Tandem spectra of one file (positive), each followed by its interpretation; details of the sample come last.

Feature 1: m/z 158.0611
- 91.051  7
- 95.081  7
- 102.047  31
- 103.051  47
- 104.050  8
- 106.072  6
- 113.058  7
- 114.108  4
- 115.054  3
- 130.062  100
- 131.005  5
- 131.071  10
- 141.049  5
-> Ion formula probably C10H8NO+. This scan alone may not settle the call. Some main peaks are unassigned, so the spectrum may be mixed. RT 316 s.

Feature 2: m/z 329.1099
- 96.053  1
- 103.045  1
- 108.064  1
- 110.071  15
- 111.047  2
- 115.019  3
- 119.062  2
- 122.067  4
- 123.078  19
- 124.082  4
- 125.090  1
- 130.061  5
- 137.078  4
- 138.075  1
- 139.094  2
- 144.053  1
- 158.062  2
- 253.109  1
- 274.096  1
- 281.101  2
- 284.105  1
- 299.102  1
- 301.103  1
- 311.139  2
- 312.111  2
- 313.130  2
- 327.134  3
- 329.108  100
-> Ion formula probably C15H18N2NaO5+. This ion alone may not settle the call. (p = 0.63). RT 328 s.
Annotated peaks: m/z 108.064 C3H10NO3+; m/z 123.078 C6H12NaO+; m/z 130.061 C7H9NNa+; m/z 138.075 C4H12NO4+; m/z 329.108 precursor

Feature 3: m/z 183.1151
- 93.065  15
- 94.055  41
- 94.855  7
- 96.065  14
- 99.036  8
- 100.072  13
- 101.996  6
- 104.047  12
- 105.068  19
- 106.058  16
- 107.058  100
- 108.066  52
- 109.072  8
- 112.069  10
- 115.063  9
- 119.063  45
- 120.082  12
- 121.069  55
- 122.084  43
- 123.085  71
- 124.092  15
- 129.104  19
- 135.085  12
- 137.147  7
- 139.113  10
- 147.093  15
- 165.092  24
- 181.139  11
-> Precursor loses 2 H2O to 147.093, C6H6 to 105.068. RT 329 s.

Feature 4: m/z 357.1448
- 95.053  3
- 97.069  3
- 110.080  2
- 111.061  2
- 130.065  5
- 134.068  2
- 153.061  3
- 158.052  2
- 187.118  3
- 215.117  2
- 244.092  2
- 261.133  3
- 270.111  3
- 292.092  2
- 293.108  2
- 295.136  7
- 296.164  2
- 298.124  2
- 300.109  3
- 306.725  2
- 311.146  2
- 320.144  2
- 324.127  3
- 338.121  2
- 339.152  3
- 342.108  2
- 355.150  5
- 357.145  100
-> By mass alone: 130.065 C9H8N+. RT 330 s.

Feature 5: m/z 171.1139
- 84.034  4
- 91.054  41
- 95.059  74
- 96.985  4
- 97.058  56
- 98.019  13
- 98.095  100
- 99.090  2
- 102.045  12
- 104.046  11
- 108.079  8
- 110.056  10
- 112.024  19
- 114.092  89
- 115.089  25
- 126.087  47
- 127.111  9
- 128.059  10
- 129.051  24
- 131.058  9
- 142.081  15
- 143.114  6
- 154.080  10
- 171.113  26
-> By mass alone: 114.092 C6H12NO+, 91.054 C7H7+. RT 331 s.

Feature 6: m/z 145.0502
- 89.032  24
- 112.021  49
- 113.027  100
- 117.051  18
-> Ion formula probably C6H9O4+. Some main peaks are unassigned, so the spectrum may be mixed. RT 332 s.

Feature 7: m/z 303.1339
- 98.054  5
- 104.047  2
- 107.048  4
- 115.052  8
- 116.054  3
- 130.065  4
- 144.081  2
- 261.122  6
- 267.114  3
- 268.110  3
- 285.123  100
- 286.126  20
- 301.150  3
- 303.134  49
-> Tentative formulas, best first: C16H19N2O4+ (49% of fragment height). If right, neutral C16H18N2O4, [M+H]+. Assuming C16H19N2O4+: fragments: 285.123 C16H17N2O3+, 261.122 C14H17N2O3+, 130.065 C9H8N+. Precursor loses H2O to 285.123. RT 332 s.

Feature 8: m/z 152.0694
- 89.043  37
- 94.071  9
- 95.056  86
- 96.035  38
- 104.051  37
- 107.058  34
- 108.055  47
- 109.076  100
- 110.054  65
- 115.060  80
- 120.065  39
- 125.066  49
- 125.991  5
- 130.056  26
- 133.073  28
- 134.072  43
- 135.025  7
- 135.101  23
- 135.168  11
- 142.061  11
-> Unknown. RT 341 s.

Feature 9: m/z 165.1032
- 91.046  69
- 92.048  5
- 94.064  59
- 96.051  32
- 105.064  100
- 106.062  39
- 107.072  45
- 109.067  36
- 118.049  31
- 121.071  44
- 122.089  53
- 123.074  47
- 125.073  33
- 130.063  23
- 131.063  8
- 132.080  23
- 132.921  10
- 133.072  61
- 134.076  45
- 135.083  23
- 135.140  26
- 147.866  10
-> By mass alone: 132.080 C9H10N+, 94.064 C6H8N+. RT 345 s.

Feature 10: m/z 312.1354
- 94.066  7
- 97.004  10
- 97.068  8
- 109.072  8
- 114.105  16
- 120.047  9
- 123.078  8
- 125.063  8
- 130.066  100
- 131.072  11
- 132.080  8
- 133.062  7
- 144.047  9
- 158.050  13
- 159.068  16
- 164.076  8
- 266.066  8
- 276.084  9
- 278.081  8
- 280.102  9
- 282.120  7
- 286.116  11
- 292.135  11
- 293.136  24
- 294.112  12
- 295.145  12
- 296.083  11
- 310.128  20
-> By mass alone: 132.080 C9H10N+. RT 345 s.

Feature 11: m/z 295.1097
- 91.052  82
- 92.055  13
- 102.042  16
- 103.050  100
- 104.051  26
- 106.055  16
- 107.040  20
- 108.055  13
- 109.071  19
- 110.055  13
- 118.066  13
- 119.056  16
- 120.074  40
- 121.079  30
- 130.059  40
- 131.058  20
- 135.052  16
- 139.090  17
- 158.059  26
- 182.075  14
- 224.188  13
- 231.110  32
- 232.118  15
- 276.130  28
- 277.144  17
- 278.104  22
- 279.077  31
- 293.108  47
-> By mass alone: 118.066 C8H8N+. RT 352 s.

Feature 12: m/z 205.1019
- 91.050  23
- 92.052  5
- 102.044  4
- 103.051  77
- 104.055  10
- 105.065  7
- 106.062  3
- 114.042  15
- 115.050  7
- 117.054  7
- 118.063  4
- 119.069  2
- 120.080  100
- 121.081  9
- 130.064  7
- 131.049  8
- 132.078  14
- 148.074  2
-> Unassigned. RT 353 s.

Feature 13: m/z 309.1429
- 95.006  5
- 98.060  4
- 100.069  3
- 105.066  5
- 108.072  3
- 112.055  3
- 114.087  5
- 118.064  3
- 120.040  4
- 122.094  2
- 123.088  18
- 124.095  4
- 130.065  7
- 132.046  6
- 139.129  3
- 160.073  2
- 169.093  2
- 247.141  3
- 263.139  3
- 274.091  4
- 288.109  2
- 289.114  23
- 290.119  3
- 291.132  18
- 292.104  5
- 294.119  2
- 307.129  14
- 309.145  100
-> Tentative formulas, best first: C13H22N2NaO5+ (57% of fragment height). Precursor loses H2O to 291.132. By mass alone: 130.065 C9H8N+. RT 357 s.

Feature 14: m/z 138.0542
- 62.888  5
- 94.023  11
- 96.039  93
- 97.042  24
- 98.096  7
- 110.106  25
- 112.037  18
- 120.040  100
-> Ion formula probably C7H8NO2+. This spectrum alone may not be enough to confirm it. Some main peaks are unassigned, so the spectrum may be mixed. RT 357 s.

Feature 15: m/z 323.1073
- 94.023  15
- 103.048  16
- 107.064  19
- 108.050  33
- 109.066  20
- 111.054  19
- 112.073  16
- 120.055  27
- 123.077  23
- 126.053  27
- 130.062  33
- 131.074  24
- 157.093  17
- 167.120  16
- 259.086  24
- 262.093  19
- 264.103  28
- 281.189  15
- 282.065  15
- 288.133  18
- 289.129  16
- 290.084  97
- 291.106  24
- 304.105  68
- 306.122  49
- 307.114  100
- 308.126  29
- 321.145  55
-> By mass alone: 111.054 C5H7N2O+. RT 358 s.

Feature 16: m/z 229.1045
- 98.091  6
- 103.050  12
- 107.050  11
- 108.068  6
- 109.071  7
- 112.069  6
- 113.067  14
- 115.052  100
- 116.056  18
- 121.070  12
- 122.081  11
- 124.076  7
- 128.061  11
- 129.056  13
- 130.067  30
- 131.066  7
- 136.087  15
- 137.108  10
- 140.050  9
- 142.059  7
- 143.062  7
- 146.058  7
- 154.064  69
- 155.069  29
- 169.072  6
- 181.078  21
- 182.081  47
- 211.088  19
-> By mass alone: 142.059 C5H8N3O2+, 122.081 C4H12NO3+. RT 359 s.

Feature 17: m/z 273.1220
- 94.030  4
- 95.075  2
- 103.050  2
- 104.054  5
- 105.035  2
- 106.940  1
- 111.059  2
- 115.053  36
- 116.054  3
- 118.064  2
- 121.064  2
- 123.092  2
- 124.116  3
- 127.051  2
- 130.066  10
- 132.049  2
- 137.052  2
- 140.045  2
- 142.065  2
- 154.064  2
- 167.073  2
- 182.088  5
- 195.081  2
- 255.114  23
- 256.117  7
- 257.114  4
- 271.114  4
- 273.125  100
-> By mass alone: 142.065 C10H8N+, 118.064 C8H8N+. RT 360 s.

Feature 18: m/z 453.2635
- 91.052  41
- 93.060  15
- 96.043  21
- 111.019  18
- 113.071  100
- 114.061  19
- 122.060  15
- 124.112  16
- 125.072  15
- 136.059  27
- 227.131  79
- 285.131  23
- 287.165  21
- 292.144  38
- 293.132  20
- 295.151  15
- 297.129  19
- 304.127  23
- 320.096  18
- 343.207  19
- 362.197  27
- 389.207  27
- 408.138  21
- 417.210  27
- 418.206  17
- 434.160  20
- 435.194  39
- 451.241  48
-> Precursor loses C3H9NO2 to 362.197. By mass alone: 124.112 C8H14N+, 122.060 C7H8NO+, 113.071 C5H9N2O+. RT 363 s.

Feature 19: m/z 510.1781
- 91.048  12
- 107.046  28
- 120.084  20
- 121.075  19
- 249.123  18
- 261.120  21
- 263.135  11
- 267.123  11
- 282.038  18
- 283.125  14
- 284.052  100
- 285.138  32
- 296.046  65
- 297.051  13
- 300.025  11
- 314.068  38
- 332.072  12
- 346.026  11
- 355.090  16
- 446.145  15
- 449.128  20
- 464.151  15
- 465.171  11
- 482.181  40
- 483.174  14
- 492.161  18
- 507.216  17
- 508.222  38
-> Precursor loses CO to 482.181. By mass alone: 121.075 C7H9N2+. RT 363 s.

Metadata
Species: Bacteria (unidentified marine isolate)
Mass spectrometer: micrOTOF-Q II
Extract: ethyl acetate
Method: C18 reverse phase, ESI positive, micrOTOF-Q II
Insecticidal activity class: C
Material: bacterial culture extract
Medium: A1 liquid medium
Study: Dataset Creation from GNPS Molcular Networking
Tags: Marine, Bacteria
